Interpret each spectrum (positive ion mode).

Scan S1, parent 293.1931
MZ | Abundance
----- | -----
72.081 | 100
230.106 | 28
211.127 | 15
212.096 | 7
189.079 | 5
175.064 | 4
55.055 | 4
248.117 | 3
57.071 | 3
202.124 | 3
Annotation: Small ions: 72.081 C4H10N+. No confident formula. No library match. RT 3.4 min.

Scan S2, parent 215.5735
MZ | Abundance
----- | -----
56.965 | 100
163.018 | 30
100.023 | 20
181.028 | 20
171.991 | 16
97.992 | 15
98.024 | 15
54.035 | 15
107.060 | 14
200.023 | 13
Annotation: No confident formula. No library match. RT 3.6 min.

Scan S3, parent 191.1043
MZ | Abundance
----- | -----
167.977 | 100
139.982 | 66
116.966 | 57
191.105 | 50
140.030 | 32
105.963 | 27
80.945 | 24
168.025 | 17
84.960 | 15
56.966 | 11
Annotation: Likely inorganic or metal-containing ion. RT 3.6 min.

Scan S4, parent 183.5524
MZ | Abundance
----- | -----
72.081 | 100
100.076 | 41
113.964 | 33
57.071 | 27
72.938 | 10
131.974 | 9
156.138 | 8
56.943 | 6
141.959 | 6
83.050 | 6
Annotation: No confident formula. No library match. RT 3.7 min.

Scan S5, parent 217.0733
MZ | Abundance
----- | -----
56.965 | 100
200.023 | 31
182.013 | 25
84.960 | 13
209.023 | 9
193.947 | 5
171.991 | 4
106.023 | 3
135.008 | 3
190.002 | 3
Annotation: Probably not a sample metabolite as such: calcium adduct ion, CaC6H15N3O3+. RT 3.9 min.

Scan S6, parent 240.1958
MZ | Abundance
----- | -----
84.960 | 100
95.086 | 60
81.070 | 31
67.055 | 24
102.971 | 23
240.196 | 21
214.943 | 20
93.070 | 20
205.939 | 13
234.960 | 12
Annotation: Assigned ions: 95.086 C7H11+, 81.070 C6H9+. Best ion formula, uncertain: C14H26NO2+. RT 5.0 min.

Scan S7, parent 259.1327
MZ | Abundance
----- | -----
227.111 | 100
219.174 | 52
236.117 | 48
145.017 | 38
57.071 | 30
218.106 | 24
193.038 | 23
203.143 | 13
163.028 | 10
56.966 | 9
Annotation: Small ions: 57.071 C4H9+. No confident formula. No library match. RT 5.5 min.

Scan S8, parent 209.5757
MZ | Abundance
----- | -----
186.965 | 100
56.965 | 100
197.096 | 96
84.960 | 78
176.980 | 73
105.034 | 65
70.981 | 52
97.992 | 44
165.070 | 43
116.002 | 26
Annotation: No confident formula. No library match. RT 5.7 min.

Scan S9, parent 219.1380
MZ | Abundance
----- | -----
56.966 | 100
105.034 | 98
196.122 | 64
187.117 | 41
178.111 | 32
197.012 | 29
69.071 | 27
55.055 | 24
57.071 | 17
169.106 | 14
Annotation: Assigned ions: 105.034 C7H5O+, 69.071 C5H9+, 55.055 C4H7+. Best ion formula, uncertain: C14H19O2+. Some main peaks are unassigned, so the spectrum may be mixed. RT 6.0 min.

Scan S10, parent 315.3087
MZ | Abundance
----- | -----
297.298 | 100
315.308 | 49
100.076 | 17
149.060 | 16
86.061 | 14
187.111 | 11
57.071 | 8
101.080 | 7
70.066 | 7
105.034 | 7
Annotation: The ion is C19H40NO2+. What was isolated is the M+1 isotope of that ion. RT 6.3 min.

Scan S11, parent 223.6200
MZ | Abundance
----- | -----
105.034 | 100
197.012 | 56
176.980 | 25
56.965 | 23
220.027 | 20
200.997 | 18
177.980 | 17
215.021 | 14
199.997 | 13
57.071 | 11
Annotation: No confident formula. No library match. RT 6.3 min.

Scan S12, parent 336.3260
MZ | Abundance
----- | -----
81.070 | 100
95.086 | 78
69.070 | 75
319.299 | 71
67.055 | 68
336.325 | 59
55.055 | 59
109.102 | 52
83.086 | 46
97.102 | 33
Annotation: Assigned ions: 95.086 C7H11+, 81.070 C6H9+, 69.070 C5H9+, 67.055 C5H7+. Tentatively the lipid FA 22:2 amide (C22H41NO, [M+H]+). RT 7.4 min.

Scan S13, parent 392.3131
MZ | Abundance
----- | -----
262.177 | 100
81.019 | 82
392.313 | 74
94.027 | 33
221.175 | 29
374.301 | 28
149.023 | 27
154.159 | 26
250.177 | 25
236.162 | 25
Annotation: Best ion formula, uncertain: C22H43NNaO3+. Another ion of the same compound would help confirm this. RT 7.5 min.

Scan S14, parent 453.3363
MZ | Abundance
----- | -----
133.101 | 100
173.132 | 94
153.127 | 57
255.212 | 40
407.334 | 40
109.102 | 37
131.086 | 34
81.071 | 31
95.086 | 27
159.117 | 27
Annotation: Peaks explained: 173.132 C13H17+, 133.101 C10H13+. Likely formula C30H44O3 ([M+H]+, ion C30H45O3+). RT 7.9 min.

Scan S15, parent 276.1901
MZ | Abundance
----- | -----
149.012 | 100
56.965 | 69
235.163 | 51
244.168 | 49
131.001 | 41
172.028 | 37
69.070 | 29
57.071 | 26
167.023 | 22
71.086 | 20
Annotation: Small ions: 71.086 C5H11+, 69.070 C5H9+, 57.071 C4H9+. No confident formula. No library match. RT 7.9 min.

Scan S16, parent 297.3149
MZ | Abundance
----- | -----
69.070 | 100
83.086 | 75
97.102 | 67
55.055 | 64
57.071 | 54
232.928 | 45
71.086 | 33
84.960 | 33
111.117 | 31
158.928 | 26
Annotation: Peaks explained: 97.102 C7H13+, 83.086 C6H11+, 69.070 C5H9+. Likely formula C20H40O ([M+H]+, ion C20H41O+). RT 7.9 min.

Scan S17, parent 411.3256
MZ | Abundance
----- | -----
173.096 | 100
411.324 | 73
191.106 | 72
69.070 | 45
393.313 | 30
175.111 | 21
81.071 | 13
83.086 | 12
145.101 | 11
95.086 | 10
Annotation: The ion is C28H43O2+. Likely class: Steroids and steroid derivatives. A better scan would help confirm this. RT 8.4 min.

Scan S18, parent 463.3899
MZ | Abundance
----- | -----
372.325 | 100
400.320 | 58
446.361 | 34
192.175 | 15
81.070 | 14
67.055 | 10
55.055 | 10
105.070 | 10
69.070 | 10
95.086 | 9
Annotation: Fragment formulas: 192.175 C13H22N+, 81.070 C6H9+. The ion is C28H51N2O3+. RT 8.5 min.

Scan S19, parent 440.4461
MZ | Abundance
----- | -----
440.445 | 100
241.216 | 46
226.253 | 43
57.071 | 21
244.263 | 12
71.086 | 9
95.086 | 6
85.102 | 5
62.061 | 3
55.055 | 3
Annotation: Main product ions: 244.263 C15H34NO+, 226.253 C15H32N+, 71.086 C5H11+, 57.071 C4H9+. Likely formula C28H57NO2 ([M+H]+, ion C28H58NO2+). Likely class: Fatty Acyls. RT 9.0 min.

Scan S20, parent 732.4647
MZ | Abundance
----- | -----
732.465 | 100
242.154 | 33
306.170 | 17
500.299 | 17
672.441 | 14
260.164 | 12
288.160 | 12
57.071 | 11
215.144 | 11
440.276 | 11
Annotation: Small ions: 57.071 C4H9+. No confident formula. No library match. RT 9.1 min.

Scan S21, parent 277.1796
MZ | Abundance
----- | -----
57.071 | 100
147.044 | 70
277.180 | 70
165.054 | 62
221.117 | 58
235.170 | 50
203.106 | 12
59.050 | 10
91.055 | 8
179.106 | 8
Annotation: Losses from the precursor: C2H2O to 235.170, C4H8 to 221.117. Fragment formulas: 147.044 C9H7O2+, 57.071 C4H9+. [M+H]+ of C17H24O3; best candidate, uncertain: 3,5-Di-tert-butyl-4-hydroxycinnamic acid, (E)-, CC(C)(C)c1cc(C=CC(=O)O)cc(C(C)(C)C)c1O. Likely class: Cinnamic acids and derivatives. RT 9.2 min.
Candidates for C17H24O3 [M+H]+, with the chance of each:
- 3,5-Di-tert-butyl-4-hydroxycinnamic acid, (E)-, CC(C)(C)c1cc(C=CC(=O)O)cc(C(C)(C)C)c1O: 0.68
- 6,8-ditert-butyl-2-hydroxy-2,3-dihydrochromen-4-one, CC(C)(C)c1cc2c(c(C(C)(C)C)c1)OC(O)CC2=O: 0.04
- something else: 0.28

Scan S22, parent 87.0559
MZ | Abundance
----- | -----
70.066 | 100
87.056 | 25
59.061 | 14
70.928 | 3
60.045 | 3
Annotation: Losses from the precursor: CO to 59.061. Small ions: 59.061 C2H7N2+. No confident formula. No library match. RT 9.3 min.

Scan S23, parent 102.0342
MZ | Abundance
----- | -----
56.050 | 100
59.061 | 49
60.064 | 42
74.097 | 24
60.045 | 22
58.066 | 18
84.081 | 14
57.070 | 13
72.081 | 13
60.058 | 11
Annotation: No confident formula. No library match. RT 10.2 min.

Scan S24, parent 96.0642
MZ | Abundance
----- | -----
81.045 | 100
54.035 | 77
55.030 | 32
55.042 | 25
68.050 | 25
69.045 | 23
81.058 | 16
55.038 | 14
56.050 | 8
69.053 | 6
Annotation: No confident formula. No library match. RT 11.1 min.

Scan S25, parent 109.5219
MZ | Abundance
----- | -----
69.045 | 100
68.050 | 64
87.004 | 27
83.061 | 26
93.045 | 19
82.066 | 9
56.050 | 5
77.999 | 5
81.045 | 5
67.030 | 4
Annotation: No confident formula. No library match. RT 12.0 min.

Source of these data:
MS platform: Q Exactive Plus
Sample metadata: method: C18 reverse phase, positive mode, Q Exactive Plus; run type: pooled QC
Title: Universtiy of Oklahoma USA soils 2019
